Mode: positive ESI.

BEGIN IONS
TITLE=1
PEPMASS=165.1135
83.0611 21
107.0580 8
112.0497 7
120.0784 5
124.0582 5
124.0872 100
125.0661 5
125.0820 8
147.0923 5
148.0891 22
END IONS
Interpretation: Ion formula probably C8H13N4+. This scan alone may not settle the call. Confidence 0.70. tR 9.6 min.
Annotated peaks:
- 125.0820 C5H9N4+ (loss of C3H4)
- 124.0872 C6H10N3+ (loss of C2H3N)
- 83.0611 C4H7N2+ (loss of C4H6N2)

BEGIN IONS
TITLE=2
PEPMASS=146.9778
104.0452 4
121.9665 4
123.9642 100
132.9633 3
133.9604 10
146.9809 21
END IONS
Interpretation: Reads as inorganic or metal-containing ion. Confidence 0.80. tR 9.8 min.

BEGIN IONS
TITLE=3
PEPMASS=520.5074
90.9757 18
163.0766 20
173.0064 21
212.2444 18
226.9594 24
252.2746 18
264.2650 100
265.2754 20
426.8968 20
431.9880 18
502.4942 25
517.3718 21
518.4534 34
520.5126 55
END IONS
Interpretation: Ion formula probably C34H66NO2+. Much of the strong signal is not assigned to this ion. tR 9.7 min.

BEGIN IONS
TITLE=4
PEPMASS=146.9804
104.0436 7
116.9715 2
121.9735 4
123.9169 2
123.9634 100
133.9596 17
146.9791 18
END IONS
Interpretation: Reads as inorganic or metal-containing ion. Confidence 0.80. tR 9.2 min.

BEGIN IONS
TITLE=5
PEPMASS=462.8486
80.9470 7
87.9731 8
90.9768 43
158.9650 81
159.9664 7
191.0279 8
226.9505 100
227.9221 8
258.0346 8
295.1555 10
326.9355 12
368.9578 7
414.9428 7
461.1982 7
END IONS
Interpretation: Reads as inorganic or metal-containing ion. This scan alone may not settle the call. Confidence 0.61. tR 9.9 min.

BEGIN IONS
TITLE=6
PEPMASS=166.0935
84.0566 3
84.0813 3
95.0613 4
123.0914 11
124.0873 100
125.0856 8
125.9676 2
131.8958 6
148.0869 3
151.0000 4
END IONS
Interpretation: Ion formula probably C10H13O2+. The selected precursor is its M+1 isotope peak. Confidence 0.57. tR 9.7 min.

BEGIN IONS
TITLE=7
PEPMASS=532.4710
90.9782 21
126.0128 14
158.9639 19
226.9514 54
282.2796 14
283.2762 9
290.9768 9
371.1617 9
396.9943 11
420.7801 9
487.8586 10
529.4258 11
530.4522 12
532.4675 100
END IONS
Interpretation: Ion formula C32H63NNaO3+; adduct and structure open. Another ion of the same compound would help confirm this. tR 9.2 min.

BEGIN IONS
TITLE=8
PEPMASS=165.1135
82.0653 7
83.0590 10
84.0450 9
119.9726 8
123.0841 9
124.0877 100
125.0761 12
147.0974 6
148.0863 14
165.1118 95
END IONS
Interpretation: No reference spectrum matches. Formula candidates: C8H13N4+, score 0.87. If right, neutral C8H12N4, [M+H]+. Under C8H13N4+: fragment formulas: 148.0863 C8H10N3+, 124.0877 C6H10N3+, 82.0653 C5H8N+. Precursor loses NH3 to 148.0863. tR 10.0 min.

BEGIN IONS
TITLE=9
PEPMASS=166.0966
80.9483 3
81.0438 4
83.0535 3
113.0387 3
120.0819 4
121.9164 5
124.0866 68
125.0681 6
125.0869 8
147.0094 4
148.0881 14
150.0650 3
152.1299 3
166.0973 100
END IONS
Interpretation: C8H12N3O+; most likely C8H11N3O as [M+H]+. No structure assigned. Confidence 0.84. tR 9.5 min.
Structure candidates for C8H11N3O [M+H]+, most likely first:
- N-(2,5-dimethylpyrimidin-4-yl)acetamide, CC(=O)Nc1nc(C)ncc1C (in silico): 0.09
- CC(=O)Nc1cnc(C)nc1C (in silico): 0.04
- CC(=O)Nc1nc(C)cnc1C (in silico): 0.04
- other: 0.83
Annotated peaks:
- 166.0973 C8H12N3O+ (precursor)
- 150.0650 C7H8N3O+ (loss of CH4)
- 148.0881 C8H10N3+ (loss of H2O)
- 124.0866 C6H10N3+ (loss of C2H2O)
- 81.0438 C4H5N2+ (loss of C4H7NO)

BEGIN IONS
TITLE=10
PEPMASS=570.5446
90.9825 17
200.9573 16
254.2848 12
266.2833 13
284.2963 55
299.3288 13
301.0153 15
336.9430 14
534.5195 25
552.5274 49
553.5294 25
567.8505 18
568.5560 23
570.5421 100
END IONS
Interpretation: C35H72NO4+; most likely C35H71NO4 as [M+H]+. No structure assigned. tR 9.5 min.

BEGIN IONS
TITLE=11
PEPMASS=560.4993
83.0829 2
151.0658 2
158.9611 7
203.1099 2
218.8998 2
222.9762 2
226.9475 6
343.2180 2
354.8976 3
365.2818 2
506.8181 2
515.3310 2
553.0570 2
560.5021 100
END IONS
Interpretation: Ion formula probably C36H66NO3+. This scan alone may not settle the call. tR 9.7 min.

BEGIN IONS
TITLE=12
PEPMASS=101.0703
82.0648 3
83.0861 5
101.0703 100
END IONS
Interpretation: Ion formula probably C4H9N2O+. This scan alone may not settle the call. tR 9.8 min.

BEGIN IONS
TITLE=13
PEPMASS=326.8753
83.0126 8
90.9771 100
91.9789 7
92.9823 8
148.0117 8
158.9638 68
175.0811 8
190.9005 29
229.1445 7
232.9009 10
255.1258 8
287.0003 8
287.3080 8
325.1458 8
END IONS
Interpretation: Reads as inorganic or metal-containing ion. Confidence 0.80. tR 9.5 min.

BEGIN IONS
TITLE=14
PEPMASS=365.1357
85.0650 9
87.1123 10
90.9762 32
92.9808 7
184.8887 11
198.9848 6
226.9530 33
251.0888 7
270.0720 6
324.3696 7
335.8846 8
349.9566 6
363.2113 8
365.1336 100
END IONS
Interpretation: Ion formula probably C20H22NaO5+. This scan alone may not settle the call. tR 9.5 min.

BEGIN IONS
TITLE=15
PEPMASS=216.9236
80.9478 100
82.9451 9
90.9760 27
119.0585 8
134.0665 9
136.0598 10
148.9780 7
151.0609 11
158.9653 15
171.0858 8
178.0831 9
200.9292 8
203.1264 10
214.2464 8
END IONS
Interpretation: Reads as salt cluster ion (C2H2O4ClNa4+). Confidence 0.97. tR 9.8 min.

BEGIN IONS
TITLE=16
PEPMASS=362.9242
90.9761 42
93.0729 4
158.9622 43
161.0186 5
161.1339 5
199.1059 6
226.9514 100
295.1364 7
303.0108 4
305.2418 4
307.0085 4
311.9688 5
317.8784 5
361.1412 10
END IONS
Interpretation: Reads as inorganic or metal-containing ion. Confidence 0.80. tR 9.8 min.

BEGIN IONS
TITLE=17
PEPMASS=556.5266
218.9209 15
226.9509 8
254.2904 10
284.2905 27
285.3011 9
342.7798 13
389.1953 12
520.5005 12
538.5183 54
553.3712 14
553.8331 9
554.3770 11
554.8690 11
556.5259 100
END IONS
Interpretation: Ion formula C34H70NO4+; adduct and structure open. This scan alone may not settle the call. tR 9.3 min.

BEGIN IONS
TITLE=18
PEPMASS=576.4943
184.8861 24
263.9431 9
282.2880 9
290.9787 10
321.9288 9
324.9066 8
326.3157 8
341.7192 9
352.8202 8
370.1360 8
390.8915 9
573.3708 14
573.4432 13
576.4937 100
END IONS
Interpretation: Ion formula C34H67NNaO4+; adduct and structure open. Another ion of the same compound would help confirm this. tR 9.4 min.

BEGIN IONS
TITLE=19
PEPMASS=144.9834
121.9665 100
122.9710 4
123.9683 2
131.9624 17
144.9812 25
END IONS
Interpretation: Ion formula probably C5H2N2NaS+. This spectrum alone may not be enough to confirm it. Much of the strong signal is not assigned to this ion. tR 9.1 min.

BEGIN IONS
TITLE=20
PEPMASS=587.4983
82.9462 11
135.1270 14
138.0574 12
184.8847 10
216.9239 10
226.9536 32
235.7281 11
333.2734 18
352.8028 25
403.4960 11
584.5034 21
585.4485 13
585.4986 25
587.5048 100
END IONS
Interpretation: Ion formula probably C36H68NaO4+. This scan alone may not settle the call. tR 9.3 min.

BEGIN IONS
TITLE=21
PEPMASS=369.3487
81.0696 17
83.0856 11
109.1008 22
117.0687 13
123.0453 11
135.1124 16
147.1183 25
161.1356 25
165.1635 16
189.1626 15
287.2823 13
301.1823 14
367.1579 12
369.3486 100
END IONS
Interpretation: Ion formula C27H45+; adduct and structure open. This scan alone may not settle the call. tR 9.5 min.

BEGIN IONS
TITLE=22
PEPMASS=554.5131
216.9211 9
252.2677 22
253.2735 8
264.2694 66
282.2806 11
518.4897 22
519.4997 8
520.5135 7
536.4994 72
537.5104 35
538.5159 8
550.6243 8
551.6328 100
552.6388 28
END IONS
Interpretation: Ion formula C34H68NO4+; adduct and structure open. This scan alone may not settle the call. tR 9.4 min.

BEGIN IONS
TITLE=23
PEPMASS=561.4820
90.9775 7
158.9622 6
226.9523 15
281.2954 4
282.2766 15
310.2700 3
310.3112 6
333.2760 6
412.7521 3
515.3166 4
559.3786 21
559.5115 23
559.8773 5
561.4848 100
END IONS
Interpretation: Ion formula C34H66NaO4+; adduct and structure open. Another ion of the same compound would help confirm this. tR 9.3 min.

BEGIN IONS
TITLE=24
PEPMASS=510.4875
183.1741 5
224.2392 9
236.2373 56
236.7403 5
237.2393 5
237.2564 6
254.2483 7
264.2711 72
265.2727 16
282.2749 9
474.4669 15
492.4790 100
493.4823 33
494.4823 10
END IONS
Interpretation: A weak lead: Cer 32:1;O2, C32H63NO3, [M+H]+. Confidence 0.56. tR 9.2 min.
Annotated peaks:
- 492.4790 C32H62NO2+ (loss of H2O)
- 474.4669 C32H60NO+ (loss of 2 H2O)
- 254.2483 C16H32NO+
- 237.2564 C17H33+
- 236.2373 C16H30N+
- 224.2392 C15H30N+
- 183.1741 C12H23O+

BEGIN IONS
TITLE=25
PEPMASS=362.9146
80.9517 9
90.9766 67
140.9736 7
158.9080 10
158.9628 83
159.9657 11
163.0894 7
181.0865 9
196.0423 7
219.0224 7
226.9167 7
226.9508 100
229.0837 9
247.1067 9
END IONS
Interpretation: Reads as inorganic or metal-containing ion. This scan alone may not settle the call. Confidence 0.70. tR 9.8 min.

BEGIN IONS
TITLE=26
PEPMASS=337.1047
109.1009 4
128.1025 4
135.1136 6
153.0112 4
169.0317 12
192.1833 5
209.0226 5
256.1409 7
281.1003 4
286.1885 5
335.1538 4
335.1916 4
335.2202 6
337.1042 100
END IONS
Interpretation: Ion formula probably C20H17O5+. This scan alone may not settle the call. tR 9.3 min.

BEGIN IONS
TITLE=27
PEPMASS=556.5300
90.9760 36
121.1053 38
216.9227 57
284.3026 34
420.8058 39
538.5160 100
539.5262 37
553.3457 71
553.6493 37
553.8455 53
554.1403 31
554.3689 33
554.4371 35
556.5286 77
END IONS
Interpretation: Ion formula probably C34H70NO4+. Much of the strong signal is not assigned to this ion. tR 9.7 min.

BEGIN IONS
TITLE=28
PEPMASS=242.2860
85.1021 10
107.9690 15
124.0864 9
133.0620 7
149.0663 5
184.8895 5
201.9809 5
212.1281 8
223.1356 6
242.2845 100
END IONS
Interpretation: Ion formula C16H36N+; adduct and structure open. This scan alone may not settle the call. tR 9.6 min.

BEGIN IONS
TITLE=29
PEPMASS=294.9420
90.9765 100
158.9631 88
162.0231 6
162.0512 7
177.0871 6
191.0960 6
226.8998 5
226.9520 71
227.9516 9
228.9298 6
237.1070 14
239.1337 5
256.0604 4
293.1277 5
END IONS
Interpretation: Reads as salt cluster ion (C4O4F6Na3+). Confidence 0.97. tR 10.0 min.

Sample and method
Organism or sample type: Homo sapiens
Instrument: impact
Sample: method: C18 reverse phase, ESI positive, Maxis Impact HD; time: day 2; clinical group: healthy; material: feces; extract: ethanol-water (9:1)
Data set: Malawi Legume Study
